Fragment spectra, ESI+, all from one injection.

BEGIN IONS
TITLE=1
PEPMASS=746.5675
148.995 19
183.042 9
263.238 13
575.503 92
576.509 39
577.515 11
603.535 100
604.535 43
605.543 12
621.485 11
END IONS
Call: Tentative composition C41H81NO8P+. Retention 12.0 min.

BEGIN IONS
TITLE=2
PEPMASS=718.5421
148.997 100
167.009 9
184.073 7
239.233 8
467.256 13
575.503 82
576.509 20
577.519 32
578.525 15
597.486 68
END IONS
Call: Neutral losses: C2H8NO4P to 577.519. Composition C39H77NO8P+; not identified further. Class: Glycerophospholipids. Retention 12.0 min.

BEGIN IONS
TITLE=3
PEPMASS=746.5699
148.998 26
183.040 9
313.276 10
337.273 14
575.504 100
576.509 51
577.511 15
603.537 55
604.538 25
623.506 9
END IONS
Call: Assigned ions: 603.537 C39H71O4+, 576.509 C33H71NO4P+, 575.504 C37H67O4+. Tentative composition C41H81NO8P+. Retention 12.3 min.

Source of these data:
Source given for the study: food metagenome
Instrument: maXis
Method: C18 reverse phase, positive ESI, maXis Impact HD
Material: food
Extract: ethanol-water
Title: GFOP - Food - Plate1-26;28
Tags: Food, Global FoodOmics, GFOP, Beverage
MassIVE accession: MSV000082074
